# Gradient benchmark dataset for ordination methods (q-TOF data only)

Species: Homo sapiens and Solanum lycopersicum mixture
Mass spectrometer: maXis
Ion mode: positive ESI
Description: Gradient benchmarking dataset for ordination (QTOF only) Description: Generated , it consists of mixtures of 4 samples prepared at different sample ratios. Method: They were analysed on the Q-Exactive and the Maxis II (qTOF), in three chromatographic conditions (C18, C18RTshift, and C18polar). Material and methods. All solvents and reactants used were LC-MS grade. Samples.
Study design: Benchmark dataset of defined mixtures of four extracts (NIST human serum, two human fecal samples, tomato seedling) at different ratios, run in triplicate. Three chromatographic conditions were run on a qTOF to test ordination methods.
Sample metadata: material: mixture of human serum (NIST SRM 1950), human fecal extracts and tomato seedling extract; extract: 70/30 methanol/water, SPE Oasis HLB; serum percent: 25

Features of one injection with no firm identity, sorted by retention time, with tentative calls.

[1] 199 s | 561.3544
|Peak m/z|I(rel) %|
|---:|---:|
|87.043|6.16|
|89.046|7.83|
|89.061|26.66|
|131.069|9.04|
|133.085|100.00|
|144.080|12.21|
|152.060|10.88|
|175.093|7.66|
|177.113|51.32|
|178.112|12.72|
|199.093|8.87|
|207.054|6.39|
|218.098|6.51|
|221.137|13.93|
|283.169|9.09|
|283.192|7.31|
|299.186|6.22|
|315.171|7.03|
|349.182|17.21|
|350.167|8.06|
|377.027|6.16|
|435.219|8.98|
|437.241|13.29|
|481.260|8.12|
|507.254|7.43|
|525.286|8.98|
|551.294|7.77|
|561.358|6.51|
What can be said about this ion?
Small ions: 144.080 C10H10N+, 89.061 C4H9O2+. Commonly read as 89.061 (polyethylene glycol unit), though other structures fit.

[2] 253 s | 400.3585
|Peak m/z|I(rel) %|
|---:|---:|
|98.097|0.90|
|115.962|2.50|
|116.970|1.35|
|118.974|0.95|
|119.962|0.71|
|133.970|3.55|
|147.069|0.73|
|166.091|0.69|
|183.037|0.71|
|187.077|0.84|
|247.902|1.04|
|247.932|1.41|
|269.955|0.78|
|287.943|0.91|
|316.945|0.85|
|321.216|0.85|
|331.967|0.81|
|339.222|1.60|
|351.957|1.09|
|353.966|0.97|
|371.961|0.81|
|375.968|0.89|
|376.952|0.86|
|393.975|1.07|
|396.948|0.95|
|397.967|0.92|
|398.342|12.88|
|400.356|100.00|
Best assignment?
Best ion formula, uncertain: C27H46NO+.

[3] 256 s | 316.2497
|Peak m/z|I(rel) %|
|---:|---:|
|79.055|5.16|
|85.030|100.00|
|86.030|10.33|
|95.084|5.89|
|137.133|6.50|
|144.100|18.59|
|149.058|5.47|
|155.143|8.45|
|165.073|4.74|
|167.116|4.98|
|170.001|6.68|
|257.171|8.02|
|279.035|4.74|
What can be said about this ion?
The ion is C17H34NO4+. This scan alone may not settle the call. Some main peaks are unassigned, so the spectrum may be mixed.

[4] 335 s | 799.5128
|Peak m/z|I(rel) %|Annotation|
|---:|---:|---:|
|110.070|7.82||
|155.071|5.26|C8H11O3+|
|169.071|5.76|C5H13O6+|
|169.106|5.32||
|170.060|7.26||
|209.110|5.07||
|217.147|5.20||
|244.169|5.01||
|267.098|4.95|C15H16NaO3+|
|293.047|5.70||
|341.124|6.63|C16H21O8+|
|363.157|5.89|C21H24NaO4+|
|365.122|5.20||
|365.227|5.32||
|367.072|5.07||
|411.252|100.00||
|412.251|35.38||
|413.266|14.78|C24H38NaO4+|
|425.210|6.70||
|468.880|5.01||
|485.179|7.64||
|503.333|5.32|C28H48NaO6+|
|567.280|5.32||
|644.028|5.32||
|693.974|5.26||
|724.087|5.51||
|751.937|5.39||
|779.326|5.01||
Best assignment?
[2M+Na]+ of C24H36O4; best candidate, uncertain: 3,12-Diketocholanic acid, CC(CCC(=O)O)C1CCC2C3CCC4CC(=O)CCC4(C)C3CC(=O)C12C. Likely class: Steroids and steroid derivatives. Another ion of the same compound would help confirm this. Estimated probability 0.62.

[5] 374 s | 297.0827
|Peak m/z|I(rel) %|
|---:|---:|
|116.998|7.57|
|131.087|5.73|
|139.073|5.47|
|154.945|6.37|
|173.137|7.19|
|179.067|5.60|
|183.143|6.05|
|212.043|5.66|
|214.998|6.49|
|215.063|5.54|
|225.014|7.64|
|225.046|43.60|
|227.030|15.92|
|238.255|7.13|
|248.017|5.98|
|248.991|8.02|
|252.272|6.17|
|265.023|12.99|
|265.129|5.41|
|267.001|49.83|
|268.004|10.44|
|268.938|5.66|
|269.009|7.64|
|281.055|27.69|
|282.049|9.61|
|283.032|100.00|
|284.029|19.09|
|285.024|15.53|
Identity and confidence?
Not annotated.

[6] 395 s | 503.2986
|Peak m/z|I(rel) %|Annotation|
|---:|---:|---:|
|91.057|15.66||
|95.088|18.98||
|98.986|18.57||
|105.070|19.74|C8H9+|
|119.085|30.64||
|121.101|13.32|C9H13+|
|123.123|10.97||
|131.086|12.63|C10H11+|
|133.102|26.56|C10H13+|
|135.118|12.84|C10H15+|
|145.104|12.90||
|147.119|29.32||
|161.096|14.43|C11H13O+|
|177.162|10.77||
|185.132|11.11||
|189.126|10.97|C11H18NaO+|
|195.005|75.63||
|198.051|12.49||
|199.146|11.94||
|203.181|41.26||
|216.064|22.71|C9H12O6+•|
|287.240|12.77||
|311.255|13.05|C17H36NaO3+|
|330.282|26.29||
|331.288|15.19||
|361.276|100.00|C23H37O3+|
|362.278|28.22||
|501.357|25.32||
What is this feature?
Best ion formula, uncertain: C27H44NaO7+. Estimated probability 0.80.

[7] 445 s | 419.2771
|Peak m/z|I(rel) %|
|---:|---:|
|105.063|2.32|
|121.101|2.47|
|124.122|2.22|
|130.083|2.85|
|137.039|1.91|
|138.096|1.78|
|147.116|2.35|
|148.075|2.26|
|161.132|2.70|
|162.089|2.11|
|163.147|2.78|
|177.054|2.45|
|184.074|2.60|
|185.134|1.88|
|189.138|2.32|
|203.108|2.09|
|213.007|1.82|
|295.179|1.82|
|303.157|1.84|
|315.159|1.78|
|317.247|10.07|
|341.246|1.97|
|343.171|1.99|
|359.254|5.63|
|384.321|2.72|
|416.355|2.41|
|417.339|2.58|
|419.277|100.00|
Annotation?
Small ions: 161.132 C12H17+, 121.101 C9H13+.

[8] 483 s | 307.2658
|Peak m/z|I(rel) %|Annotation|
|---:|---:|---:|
|81.070|5.08|C6H9+|
|83.930|3.30||
|95.086|13.27|C7H11+|
|96.091|6.14||
|98.103|3.02||
|105.069|10.38|C8H9+|
|109.101|5.23|C8H13+|
|119.082|4.39||
|121.084|4.67||
|121.102|14.27||
|122.111|3.21||
|123.112|6.76||
|128.062|3.18||
|133.093|3.18||
|135.115|3.74||
|149.097|100.00|C10H13O+|
|149.135|4.80||
|150.099|22.92||
|151.102|4.43||
|159.117|7.17|C12H15+|
|161.135|8.16||
|162.145|3.49||
|163.148|4.30|C12H19+|
|177.164|4.64|C13H21+|
|187.151|4.92||
|201.167|3.64||
|233.192|4.43||
|236.882|3.21||
Which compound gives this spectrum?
Best ion formula, uncertain: C20H35O2+. This scan alone may not settle the call. Estimated probability 0.77.

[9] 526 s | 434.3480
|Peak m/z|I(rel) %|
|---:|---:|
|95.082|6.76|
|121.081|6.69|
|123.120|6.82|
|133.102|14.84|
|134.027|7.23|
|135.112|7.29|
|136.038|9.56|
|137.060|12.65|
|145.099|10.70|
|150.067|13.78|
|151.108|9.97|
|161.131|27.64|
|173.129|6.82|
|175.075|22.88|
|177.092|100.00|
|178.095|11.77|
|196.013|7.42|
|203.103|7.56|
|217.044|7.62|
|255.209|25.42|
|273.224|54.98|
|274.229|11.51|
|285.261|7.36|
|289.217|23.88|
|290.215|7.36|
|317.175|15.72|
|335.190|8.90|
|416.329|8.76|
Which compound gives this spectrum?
Small ions: 135.112 C5H15N2O2+, 133.102 C10H13+.

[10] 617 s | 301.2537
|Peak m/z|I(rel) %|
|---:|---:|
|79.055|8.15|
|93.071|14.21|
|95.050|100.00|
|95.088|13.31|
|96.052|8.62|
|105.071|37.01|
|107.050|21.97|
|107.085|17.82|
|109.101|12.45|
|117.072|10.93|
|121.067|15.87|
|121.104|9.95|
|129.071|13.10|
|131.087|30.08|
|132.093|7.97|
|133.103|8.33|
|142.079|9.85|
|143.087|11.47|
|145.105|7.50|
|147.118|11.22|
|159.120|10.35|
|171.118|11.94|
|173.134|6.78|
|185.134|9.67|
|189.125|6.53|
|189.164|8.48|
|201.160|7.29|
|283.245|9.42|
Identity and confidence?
The ion is C21H33O+. Another ion of the same compound would help confirm this.

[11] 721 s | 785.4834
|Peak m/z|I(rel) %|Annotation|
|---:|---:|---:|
|87.101|4.34||
|115.076|3.88||
|125.060|4.30|C7H9O2+|
|175.147|5.61||
|184.072|18.75||
|185.079|4.65|C7H14NaO4+|
|209.072|3.42||
|278.047|3.46||
|282.108|3.69||
|317.210|5.80||
|340.218|3.34||
|351.114|3.53||
|401.302|10.68|C24H42NaO3+|
|402.308|5.69||
|403.290|6.65||
|405.230|3.77||
|405.297|100.00|C23H42NaO4+|
|406.303|18.13||
|407.300|3.65||
|409.215|3.61||
|466.296|3.69||
|491.261|8.91|C25H40NaO8+|
|492.276|5.18||
|522.481|4.38||
|535.277|3.99||
|559.493|3.38||
|622.018|3.84||
|785.485|38.45|C43H70NaO11+ (precursor)|
Identity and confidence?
Best ion formula, uncertain: C43H70NaO11+. Another ion of the same compound would help confirm this. Estimated probability 0.70.

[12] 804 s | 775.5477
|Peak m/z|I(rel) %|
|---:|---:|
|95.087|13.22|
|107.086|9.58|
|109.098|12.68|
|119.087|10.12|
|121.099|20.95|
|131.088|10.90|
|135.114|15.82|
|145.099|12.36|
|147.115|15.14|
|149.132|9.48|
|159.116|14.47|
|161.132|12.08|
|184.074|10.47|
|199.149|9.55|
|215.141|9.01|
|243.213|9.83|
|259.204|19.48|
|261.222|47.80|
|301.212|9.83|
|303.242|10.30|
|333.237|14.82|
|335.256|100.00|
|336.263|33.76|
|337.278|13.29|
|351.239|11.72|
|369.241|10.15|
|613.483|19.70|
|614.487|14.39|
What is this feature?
Small ions: 161.132 C12H17+, 149.132 C11H17+, 107.086 C8H11+.
